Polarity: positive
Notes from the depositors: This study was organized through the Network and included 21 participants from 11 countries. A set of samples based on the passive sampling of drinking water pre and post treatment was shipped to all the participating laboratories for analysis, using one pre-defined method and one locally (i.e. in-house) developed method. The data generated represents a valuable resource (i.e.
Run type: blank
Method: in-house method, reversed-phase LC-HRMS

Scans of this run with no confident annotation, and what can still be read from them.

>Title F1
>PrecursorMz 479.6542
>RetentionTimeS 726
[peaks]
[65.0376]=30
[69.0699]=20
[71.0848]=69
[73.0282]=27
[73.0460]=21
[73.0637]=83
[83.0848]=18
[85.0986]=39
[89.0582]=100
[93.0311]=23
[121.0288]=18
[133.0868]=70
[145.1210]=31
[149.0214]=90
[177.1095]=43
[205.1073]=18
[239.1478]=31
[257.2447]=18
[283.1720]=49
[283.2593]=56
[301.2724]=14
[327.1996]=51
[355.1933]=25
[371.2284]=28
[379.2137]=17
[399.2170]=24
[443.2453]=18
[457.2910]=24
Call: Reads as siloxane background ion. This scan alone may not settle the call.

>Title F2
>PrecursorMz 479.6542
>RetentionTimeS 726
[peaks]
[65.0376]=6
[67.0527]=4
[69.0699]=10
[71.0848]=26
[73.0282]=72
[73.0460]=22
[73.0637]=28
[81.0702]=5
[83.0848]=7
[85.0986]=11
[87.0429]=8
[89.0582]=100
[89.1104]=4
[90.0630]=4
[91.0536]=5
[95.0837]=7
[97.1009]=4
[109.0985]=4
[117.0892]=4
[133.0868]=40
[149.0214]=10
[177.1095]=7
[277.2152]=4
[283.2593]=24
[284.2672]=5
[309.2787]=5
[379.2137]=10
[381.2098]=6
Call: Reads as siloxane background ion. This scan alone may not settle the call.

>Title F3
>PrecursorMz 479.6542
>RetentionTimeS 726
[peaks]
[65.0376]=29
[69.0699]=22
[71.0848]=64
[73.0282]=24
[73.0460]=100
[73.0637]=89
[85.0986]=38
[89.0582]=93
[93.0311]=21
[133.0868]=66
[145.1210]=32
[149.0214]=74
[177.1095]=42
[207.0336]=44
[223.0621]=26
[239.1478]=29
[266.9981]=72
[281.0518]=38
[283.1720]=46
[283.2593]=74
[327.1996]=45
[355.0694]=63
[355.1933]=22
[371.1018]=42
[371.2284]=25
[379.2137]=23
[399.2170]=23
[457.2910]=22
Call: Low-mass fragments fit 73.0282 C3H5O2+, 69.0699 C5H9+. No formula scored well. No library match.

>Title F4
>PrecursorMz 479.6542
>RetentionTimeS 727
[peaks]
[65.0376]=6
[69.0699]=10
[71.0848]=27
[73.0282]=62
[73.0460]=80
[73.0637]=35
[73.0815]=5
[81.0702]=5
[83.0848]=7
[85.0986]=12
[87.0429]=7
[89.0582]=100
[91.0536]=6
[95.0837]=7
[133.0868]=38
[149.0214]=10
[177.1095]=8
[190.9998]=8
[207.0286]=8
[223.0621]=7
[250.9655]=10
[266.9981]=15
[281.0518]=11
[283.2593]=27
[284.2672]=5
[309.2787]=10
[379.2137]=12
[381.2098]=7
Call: Reads as siloxane background ion. This scan alone may not settle the call.

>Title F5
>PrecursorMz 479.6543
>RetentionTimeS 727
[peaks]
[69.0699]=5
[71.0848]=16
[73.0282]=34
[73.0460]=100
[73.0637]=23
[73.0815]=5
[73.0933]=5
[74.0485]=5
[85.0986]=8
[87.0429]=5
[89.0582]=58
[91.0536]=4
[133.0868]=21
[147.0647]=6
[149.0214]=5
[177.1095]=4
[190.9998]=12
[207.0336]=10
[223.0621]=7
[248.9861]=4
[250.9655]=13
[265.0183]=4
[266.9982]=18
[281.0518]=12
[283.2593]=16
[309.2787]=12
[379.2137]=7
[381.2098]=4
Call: Reads as siloxane background ion. This scan alone may not settle the call.

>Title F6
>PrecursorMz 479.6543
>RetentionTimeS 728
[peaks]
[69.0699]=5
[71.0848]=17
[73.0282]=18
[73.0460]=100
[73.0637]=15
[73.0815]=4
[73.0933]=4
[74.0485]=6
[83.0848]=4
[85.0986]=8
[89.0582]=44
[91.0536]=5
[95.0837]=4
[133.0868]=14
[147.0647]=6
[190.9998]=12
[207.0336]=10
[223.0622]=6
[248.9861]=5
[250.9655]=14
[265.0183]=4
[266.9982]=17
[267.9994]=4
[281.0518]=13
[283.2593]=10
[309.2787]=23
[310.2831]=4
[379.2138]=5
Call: Reads as siloxane background ion. This scan alone may not settle the call.

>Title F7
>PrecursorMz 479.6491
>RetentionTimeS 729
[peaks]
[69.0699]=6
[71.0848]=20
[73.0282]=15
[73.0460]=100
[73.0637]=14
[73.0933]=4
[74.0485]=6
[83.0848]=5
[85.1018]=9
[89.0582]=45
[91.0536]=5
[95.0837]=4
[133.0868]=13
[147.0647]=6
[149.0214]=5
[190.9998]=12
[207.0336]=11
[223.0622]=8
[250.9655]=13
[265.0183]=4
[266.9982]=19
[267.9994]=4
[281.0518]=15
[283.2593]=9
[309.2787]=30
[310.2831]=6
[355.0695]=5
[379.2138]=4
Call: Low-mass fragments fit 73.0282 C3H5O2+, 69.0699 C5H9+. No formula scored well. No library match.

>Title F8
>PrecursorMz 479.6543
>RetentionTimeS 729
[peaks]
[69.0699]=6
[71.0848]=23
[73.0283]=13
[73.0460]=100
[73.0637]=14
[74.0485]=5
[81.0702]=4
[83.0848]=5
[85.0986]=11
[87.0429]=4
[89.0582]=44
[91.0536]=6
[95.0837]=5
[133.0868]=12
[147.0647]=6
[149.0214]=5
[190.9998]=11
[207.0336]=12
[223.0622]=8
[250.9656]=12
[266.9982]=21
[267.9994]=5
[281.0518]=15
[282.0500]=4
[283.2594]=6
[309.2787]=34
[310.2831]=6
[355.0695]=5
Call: Reads as siloxane background ion. This scan alone may not settle the call.

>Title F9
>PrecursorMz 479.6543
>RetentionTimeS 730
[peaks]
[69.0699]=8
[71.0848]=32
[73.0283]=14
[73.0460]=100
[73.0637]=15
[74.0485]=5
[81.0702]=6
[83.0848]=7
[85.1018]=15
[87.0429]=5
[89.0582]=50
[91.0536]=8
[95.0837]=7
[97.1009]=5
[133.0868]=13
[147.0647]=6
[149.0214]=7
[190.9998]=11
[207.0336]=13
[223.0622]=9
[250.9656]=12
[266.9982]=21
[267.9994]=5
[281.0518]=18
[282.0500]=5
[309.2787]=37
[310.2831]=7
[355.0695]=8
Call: Reads as siloxane background ion. This scan alone may not settle the call.

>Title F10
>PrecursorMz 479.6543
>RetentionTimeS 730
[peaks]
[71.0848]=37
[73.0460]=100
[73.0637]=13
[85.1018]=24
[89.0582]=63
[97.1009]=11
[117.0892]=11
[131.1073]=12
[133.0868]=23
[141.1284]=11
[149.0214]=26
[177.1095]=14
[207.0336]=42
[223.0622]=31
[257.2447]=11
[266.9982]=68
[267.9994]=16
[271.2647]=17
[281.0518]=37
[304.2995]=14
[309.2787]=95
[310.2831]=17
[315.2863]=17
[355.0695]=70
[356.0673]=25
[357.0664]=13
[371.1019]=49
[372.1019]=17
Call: Low-mass fragments fit 97.1009 C7H13+. No formula scored well. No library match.

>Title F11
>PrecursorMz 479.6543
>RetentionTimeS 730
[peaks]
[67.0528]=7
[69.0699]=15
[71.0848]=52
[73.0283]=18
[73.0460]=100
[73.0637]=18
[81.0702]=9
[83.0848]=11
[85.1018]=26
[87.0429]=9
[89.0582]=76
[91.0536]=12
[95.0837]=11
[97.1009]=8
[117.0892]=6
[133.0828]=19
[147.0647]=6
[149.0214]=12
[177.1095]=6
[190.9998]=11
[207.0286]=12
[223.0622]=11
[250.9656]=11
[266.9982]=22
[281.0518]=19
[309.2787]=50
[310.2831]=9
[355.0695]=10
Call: Low-mass fragments fit 97.1009 C7H13+, 81.0702 C6H9+, 73.0283 C3H5O2+, 69.0699 C5H9+. No formula scored well. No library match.

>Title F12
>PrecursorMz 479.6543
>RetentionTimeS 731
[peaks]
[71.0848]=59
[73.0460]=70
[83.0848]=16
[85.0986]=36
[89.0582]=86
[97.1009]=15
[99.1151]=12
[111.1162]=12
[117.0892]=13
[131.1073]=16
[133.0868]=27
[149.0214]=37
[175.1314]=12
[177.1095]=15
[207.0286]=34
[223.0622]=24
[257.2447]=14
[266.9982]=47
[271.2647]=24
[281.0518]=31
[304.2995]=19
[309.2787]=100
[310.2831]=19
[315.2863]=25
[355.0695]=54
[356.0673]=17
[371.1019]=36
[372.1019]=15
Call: Low-mass fragments fit 97.1009 C7H13+. No formula scored well. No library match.

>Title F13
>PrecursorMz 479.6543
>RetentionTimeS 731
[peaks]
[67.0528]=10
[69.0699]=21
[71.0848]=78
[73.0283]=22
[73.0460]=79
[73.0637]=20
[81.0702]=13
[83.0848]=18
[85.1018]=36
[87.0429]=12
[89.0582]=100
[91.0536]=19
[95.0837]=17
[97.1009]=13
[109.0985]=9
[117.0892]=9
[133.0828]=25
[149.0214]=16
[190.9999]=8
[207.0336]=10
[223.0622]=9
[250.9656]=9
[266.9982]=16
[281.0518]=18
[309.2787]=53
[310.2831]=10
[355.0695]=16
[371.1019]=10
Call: Low-mass fragments fit 97.1009 C7H13+, 81.0702 C6H9+, 73.0283 C3H5O2+, 69.0699 C5H9+. No formula scored well. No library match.

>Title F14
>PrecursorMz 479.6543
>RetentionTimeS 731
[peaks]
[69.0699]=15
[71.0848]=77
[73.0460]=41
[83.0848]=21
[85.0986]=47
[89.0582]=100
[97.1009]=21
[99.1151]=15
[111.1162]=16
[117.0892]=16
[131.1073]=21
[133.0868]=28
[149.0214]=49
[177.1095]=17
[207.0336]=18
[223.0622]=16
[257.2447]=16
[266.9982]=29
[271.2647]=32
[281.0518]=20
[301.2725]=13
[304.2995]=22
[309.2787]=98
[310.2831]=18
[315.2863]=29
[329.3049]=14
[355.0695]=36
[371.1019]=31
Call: Low-mass fragments fit 97.1009 C7H13+, 69.0699 C5H9+. No formula scored well. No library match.

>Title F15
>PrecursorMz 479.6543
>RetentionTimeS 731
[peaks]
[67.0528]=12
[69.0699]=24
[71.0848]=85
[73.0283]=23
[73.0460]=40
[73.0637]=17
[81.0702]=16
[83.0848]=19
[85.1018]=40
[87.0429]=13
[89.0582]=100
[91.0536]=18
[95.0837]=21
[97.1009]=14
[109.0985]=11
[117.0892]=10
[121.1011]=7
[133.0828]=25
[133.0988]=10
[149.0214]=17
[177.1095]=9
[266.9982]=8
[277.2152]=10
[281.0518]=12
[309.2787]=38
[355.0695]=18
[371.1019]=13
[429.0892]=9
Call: Low-mass fragments fit 121.1011 C9H13+, 97.1009 C7H13+, 81.0702 C6H9+, 73.0283 C3H5O2+, 69.0699 C5H9+. No formula scored well. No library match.

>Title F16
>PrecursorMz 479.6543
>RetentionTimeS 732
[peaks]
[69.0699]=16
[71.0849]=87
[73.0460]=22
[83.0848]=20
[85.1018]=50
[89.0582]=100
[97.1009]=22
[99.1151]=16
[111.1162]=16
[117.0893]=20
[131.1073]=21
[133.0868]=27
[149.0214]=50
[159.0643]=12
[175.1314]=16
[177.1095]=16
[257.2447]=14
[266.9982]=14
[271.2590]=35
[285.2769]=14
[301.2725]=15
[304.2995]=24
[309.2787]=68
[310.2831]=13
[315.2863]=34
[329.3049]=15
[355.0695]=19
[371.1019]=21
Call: Reads as siloxane background ion. This scan alone may not settle the call.

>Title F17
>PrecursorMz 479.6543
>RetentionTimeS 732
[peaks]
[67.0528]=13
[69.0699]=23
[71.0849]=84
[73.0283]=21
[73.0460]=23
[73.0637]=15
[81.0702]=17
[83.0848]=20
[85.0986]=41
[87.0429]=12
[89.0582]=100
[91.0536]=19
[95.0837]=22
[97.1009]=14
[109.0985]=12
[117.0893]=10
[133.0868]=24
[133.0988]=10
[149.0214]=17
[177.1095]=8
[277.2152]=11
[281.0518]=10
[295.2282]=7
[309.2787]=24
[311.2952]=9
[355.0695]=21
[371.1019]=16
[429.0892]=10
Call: Low-mass fragments fit 97.1009 C7H13+, 81.0702 C6H9+, 73.0283 C3H5O2+, 69.0699 C5H9+. No formula scored well. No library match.

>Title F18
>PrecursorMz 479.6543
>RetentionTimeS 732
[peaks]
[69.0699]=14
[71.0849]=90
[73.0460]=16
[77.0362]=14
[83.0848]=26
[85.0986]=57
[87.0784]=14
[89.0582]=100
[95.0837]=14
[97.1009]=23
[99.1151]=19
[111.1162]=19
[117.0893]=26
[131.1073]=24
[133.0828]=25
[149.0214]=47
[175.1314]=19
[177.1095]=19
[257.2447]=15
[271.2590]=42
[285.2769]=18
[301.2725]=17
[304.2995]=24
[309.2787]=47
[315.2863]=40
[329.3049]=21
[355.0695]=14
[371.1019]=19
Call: Reads as siloxane background ion. This scan alone may not settle the call.

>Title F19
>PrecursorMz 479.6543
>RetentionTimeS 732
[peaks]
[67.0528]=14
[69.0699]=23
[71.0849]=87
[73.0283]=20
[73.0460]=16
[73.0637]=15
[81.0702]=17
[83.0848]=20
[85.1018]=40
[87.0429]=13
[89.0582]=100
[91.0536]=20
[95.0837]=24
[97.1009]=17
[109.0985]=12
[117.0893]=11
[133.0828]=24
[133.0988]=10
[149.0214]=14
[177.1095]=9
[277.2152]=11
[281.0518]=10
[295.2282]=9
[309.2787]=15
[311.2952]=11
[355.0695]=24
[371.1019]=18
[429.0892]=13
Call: Reads as siloxane background ion. This scan alone may not settle the call.
